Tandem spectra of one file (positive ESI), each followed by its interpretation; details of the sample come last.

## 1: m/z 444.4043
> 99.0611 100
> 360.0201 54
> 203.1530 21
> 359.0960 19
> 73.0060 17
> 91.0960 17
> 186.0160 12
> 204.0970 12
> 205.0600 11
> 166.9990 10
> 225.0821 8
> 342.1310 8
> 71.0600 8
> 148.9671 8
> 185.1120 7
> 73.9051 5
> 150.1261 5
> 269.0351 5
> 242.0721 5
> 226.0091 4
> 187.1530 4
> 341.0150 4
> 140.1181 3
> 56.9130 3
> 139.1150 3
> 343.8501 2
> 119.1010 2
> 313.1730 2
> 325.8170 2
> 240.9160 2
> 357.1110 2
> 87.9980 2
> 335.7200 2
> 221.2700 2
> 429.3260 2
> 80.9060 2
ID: Ion formula C26H54NO4+; adduct and structure open. A better scan would help confirm this. Much of the strong signal is not assigned to this ion. Observed at 2856 s.

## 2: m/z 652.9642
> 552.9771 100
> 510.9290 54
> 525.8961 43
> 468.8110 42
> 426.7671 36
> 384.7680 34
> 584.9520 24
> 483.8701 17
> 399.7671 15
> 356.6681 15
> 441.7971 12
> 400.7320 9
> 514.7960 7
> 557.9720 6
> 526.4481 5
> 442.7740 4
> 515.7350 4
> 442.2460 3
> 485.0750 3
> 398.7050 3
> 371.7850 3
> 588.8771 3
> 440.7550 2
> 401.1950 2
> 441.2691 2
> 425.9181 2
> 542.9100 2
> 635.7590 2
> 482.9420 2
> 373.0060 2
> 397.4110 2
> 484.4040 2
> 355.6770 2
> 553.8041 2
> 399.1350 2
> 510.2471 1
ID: Reads as inorganic or metal-containing ion. Observed at 2856 s.

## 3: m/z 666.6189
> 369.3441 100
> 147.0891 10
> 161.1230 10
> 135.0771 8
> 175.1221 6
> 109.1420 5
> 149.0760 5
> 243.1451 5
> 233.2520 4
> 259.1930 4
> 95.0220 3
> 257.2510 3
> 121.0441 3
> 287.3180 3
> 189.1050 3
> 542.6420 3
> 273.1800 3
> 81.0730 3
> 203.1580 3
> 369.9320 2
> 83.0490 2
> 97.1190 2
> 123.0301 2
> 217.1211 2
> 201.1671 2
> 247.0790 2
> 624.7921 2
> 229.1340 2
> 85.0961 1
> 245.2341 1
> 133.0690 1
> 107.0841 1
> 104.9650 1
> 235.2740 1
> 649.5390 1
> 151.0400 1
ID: Ion formula C45H80NO2+; adduct and structure open. Much of the strong signal is not assigned to this ion. Observed at 2856 s.

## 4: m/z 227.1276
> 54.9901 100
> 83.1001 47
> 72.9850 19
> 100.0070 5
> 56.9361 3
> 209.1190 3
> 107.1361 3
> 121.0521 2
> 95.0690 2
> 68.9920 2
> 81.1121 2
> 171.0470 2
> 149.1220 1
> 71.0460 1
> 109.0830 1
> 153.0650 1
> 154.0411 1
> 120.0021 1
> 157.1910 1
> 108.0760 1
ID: Ion formula C12H19O4+; adduct and structure open. A better scan would help confirm this. Much of the strong signal is not assigned to this ion. Observed at 2856 s.

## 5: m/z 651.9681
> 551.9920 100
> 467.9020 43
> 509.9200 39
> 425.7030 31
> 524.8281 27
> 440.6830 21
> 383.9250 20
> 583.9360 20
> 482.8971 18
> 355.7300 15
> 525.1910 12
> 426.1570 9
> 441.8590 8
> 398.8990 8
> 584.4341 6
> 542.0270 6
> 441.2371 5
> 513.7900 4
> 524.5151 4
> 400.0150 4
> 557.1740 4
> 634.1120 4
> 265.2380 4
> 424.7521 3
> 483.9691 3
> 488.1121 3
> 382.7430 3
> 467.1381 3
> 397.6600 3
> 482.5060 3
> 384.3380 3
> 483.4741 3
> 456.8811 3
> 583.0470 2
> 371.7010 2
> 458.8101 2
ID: Reads as inorganic or metal-containing ion. Observed at 2856 s.

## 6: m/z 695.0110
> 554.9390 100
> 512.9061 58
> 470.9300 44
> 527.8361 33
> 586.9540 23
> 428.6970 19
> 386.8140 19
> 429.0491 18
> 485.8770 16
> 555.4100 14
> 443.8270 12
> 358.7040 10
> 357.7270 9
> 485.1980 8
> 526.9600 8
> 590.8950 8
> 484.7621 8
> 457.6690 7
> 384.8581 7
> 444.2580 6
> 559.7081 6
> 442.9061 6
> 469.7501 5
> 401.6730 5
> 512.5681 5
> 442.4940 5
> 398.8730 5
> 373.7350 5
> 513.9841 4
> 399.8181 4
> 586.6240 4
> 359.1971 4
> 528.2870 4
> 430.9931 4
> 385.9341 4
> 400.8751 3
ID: Reads as inorganic or metal-containing ion. Observed at 2856 s.

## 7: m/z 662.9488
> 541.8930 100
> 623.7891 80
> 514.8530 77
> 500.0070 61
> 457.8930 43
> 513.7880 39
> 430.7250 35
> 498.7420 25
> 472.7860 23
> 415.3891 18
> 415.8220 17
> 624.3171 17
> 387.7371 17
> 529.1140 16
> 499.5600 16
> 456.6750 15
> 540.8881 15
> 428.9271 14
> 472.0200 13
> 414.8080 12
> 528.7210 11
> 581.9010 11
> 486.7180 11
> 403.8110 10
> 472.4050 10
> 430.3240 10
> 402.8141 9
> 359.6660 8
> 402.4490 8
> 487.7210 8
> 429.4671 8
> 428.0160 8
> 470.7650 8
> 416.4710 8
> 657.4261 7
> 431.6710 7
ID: Reads as inorganic or metal-containing ion. Observed at 2856 s.

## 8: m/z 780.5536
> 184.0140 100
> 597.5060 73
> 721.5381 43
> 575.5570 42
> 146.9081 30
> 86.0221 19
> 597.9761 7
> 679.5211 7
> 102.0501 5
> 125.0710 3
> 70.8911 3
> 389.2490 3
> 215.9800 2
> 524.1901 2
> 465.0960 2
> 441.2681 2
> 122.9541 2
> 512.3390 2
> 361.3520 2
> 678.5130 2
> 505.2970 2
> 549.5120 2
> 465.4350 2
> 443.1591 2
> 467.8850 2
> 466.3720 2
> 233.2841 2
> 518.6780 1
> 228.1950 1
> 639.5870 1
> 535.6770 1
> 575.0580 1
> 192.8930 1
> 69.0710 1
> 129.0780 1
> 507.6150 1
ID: Ion formula probably C44H79NO8P+. Observed at 2856 s.

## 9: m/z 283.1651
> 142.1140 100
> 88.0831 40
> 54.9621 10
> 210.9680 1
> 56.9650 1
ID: Ion formula probably C14H23N2O4+. A better scan would help confirm this. Much of the strong signal is not assigned to this ion. Observed at 2856 s.

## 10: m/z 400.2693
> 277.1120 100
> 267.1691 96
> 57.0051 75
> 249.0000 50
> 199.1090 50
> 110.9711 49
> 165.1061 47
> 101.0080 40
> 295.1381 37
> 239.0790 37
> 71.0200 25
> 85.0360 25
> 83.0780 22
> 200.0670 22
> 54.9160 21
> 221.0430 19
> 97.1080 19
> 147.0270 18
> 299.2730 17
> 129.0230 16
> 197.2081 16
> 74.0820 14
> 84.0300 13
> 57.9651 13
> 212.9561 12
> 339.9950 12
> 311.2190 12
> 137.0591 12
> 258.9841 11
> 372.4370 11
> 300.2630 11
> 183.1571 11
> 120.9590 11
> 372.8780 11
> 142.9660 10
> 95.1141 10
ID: Ion formula probably C21H38NO6+. A better scan would help confirm this. Much of the strong signal is not assigned to this ion. Observed at 2856 s.

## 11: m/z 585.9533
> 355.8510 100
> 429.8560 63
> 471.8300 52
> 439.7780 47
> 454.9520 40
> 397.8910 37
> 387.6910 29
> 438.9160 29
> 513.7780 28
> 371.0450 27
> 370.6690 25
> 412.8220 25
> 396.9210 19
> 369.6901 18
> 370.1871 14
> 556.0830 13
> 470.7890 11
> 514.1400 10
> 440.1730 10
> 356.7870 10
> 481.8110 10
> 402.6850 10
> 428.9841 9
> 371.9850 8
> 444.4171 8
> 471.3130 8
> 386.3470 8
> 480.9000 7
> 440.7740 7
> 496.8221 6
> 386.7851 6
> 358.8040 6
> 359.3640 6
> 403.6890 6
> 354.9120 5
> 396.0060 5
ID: Reads as inorganic or metal-containing ion. Observed at 2856 s.

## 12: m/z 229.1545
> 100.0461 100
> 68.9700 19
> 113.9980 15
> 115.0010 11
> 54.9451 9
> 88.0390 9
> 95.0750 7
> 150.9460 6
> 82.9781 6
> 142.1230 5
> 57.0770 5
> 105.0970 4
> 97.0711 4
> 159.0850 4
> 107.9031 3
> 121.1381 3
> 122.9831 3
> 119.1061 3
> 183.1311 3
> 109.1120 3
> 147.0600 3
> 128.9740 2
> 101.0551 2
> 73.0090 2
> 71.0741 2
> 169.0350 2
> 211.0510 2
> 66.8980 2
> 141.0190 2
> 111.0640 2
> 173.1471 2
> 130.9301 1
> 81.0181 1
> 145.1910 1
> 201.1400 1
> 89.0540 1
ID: Ion formula probably C11H21N2O3+. A better scan would help confirm this. Much of the strong signal is not assigned to this ion. Observed at 2857 s.

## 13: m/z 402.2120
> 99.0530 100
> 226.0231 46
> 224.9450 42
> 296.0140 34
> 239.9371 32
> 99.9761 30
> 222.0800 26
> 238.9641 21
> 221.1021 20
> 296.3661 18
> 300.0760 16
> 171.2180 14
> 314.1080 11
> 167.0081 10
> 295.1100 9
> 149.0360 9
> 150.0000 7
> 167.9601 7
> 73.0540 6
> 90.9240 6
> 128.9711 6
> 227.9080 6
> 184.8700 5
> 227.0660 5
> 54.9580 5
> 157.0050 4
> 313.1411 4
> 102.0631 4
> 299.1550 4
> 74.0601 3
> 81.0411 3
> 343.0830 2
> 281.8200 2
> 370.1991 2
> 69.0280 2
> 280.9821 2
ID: Reads as siloxane background ion. A better scan would help confirm this. Observed at 2857 s.

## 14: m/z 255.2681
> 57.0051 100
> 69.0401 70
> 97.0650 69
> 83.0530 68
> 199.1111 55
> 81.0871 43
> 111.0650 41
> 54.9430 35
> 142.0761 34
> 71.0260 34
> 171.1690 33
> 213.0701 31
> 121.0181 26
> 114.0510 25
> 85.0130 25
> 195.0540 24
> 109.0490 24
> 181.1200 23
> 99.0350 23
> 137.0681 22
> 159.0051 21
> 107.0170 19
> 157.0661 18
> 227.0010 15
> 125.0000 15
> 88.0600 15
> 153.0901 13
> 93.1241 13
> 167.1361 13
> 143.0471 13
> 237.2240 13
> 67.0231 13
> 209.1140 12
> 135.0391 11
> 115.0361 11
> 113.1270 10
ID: No confident formula. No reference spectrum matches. Observed at 2857 s.

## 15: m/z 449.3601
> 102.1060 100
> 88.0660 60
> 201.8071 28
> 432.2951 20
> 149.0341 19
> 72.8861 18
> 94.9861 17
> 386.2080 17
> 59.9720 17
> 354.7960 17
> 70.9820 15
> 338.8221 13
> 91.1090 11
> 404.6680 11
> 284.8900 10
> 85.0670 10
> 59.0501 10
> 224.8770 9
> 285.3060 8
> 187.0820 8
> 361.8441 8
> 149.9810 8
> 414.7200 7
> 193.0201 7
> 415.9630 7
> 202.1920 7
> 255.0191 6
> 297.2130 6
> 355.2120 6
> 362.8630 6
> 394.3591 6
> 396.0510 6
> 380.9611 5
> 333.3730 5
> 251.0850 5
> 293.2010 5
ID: Ion formula C26H50NaO4+; adduct and structure open. Another ion of the same compound would help confirm this. Much of the strong signal is not assigned to this ion. Observed at 2857 s.

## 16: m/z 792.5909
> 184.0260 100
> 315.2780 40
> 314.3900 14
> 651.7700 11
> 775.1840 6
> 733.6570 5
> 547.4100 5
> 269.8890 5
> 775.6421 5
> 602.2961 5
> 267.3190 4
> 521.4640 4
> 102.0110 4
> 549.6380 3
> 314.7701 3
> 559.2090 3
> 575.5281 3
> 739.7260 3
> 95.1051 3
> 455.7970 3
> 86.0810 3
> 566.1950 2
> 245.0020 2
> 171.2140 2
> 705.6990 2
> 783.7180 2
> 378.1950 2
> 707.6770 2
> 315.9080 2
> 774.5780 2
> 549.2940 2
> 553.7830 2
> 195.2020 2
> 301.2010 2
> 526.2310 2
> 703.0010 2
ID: Ion formula probably C46H83NO7P+. A better scan would help confirm this. Much of the strong signal is not assigned to this ion. Observed at 2857 s.

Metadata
Organism or sample type: Homo sapiens
Instrument: Orbitrap Eclipse
Preparation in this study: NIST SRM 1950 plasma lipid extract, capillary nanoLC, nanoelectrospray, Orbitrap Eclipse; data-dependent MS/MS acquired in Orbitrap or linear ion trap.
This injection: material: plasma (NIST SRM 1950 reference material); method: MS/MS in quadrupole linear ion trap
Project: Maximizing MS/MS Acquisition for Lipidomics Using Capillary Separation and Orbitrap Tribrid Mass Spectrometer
